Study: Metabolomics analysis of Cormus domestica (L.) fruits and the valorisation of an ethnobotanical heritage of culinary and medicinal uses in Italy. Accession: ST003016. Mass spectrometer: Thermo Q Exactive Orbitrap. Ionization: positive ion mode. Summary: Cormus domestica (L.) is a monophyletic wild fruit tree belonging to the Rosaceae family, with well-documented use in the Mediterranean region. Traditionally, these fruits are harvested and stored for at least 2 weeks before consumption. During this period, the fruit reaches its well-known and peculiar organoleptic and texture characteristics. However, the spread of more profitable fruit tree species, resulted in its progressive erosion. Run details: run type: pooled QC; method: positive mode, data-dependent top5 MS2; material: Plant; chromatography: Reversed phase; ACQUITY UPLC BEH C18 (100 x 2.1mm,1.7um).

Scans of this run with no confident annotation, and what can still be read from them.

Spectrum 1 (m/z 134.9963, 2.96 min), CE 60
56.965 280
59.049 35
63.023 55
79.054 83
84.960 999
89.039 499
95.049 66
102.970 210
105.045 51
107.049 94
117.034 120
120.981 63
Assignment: Probably not a sample metabolite as such: calcium adduct ion, CaC2H7O4+. A better scan would help confirm this. Estimated probability 0.76. The spectrum may be mixed.

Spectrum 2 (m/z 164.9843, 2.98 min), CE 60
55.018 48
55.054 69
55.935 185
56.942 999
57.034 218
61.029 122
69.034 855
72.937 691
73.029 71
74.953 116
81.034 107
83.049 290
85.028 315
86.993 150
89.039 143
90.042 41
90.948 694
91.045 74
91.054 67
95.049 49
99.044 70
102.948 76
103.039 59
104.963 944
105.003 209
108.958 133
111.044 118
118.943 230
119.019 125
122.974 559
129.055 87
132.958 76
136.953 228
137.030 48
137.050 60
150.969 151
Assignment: Probably not a sample metabolite as such: iron adduct ion, FeC3H9O4+. Estimated probability 0.97. The spectrum may be mixed.

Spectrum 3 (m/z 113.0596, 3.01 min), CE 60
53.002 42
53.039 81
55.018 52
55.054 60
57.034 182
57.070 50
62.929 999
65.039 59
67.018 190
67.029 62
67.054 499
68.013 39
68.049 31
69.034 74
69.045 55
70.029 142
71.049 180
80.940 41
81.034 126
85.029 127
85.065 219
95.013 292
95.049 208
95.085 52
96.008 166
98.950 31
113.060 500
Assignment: Likely formula C6H8O2 ([M+H]+, ion C6H9O2+). Estimated probability 0.85.
Fragment ions: 53.002 = C3HO+ (C3H8O lost); 53.039 = C4H5+ (C2H4O2 lost); 55.018 = C3H3O+ (C3H6O lost); 55.054 = C4H7+ (C2H2O2 lost); 57.034 = C3H5O+ (C3H4O lost); 57.070 = C4H9+ (C2O2 lost); 65.039 = C5H5+ (CH4O2 lost); 67.018 = C4H3O+ (C2H6O lost); 67.054 = C5H7+ (CH2O2 lost); 69.034 = C4H5O+ (C2H4O lost); 71.049 = C4H7O+ (C2H2O lost); 81.034 = C5H5O+ (CH4O lost); 85.029 = C4H5O2+ (C2H4 lost); 85.065 = C5H9O+ (CO lost); 95.049 = C6H7O+ (H2O lost); 113.060 = precursor

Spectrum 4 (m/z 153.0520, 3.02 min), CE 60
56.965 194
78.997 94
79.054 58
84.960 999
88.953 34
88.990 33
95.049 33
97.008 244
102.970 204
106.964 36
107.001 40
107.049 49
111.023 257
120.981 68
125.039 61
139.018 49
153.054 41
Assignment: Best ion formula, uncertain: C8H9O3+. Some main peaks are unassigned, so the spectrum may be mixed.

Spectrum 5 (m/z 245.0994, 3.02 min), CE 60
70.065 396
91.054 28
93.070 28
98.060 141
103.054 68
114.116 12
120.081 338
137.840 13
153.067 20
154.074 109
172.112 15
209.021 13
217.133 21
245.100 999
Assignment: By mass alone: 120.081 C8H10N+, 103.054 C8H7+, 98.060 C5H8NO+, 93.070 C7H9+, 91.054 C7H7+, 70.065 C4H8N+. Commonly read as 120.081 (phenylalanine immonium), 70.065 (proline immonium), though other structures fit. No confident formula. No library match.

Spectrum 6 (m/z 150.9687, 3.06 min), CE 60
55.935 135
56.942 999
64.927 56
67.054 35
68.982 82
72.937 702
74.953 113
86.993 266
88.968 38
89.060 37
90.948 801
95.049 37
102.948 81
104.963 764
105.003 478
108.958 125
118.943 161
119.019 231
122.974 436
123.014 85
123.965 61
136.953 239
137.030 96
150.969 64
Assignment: Probably not a sample metabolite as such: iron adduct ion, FeC2H7O4+. Estimated probability 0.97. The spectrum may be mixed.

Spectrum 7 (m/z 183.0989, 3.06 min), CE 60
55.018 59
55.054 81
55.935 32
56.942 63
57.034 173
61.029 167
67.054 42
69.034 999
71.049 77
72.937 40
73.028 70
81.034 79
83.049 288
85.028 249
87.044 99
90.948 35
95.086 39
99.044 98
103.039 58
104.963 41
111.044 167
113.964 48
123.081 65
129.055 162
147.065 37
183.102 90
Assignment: Best ion formula, uncertain: C6H11N6O+. The call may need more than this one scan. Estimated probability 0.69. The spectrum may be mixed.

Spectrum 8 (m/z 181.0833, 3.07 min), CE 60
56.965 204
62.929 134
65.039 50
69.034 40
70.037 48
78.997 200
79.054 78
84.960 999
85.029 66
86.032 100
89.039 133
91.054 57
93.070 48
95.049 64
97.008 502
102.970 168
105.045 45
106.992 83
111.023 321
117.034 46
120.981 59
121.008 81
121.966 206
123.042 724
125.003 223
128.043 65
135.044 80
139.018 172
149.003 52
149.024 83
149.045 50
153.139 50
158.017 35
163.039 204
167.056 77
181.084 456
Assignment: Best ion formula, uncertain: C8H14NaO3+. The call may need more than this one scan. Some main peaks are unassigned, so the spectrum may be mixed.

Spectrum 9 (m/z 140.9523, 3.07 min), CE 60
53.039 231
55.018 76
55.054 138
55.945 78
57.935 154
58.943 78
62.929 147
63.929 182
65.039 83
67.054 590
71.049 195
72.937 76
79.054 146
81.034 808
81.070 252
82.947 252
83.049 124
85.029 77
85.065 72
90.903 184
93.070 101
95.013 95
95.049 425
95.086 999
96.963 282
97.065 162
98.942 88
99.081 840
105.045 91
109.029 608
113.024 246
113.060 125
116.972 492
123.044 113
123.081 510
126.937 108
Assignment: No confident formula. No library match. The spectrum may be mixed.

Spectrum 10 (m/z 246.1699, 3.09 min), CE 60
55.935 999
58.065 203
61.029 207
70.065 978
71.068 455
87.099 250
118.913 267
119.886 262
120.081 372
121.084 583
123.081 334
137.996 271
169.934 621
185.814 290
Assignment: Best ion formula, uncertain: C12H24NO4+. A better scan would help confirm this. Some main peaks are unassigned, so the spectrum may be mixed.

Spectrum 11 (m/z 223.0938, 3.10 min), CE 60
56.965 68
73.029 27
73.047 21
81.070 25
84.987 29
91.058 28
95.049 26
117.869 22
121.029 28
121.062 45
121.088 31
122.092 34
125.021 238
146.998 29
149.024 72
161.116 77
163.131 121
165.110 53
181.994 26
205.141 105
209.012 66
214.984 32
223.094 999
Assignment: Likely formula C10H16O4 ([M+Na]+, ion C10H16NaO4+).

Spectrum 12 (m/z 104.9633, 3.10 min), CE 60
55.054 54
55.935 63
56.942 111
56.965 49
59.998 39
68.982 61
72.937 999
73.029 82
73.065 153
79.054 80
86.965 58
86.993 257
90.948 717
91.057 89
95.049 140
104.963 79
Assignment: Likely inorganic or metal-containing ion. Estimated probability 0.80.

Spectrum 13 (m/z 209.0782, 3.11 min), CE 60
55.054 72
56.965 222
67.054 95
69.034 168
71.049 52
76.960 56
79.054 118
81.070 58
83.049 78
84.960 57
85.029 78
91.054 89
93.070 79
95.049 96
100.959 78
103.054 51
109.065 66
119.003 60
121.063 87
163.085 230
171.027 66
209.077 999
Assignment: By mass alone: 109.065 C7H9O+, 95.049 C6H7O+, 93.070 C7H9+, 85.029 C4H5O2+, 83.049 C5H7O+, 81.070 C6H9+, 79.054 C6H7+, 71.049 C4H7O+, 69.034 C4H5O+, 67.054 C5H7+, 55.054 C4H7+. No confident formula. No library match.

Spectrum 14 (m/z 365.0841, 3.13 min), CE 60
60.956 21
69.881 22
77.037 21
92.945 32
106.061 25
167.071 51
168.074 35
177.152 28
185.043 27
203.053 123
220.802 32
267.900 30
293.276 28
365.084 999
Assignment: Composition C15H18NaO9+; not identified further. A better scan would help confirm this.

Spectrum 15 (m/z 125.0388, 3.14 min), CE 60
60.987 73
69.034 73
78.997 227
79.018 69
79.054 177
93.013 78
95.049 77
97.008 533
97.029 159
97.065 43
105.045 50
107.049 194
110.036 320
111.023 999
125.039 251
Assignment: Probably not a sample metabolite as such: aluminium adduct ion, AlC2H10O4+. Estimated probability 0.86. The spectrum may be mixed.

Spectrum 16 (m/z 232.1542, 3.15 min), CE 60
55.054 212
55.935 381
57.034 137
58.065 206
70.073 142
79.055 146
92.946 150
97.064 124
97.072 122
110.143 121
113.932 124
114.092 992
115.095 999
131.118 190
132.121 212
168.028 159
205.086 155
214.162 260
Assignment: Composition C11H22NO4+; not identified further. Some main peaks are unassigned, so the spectrum may be mixed.
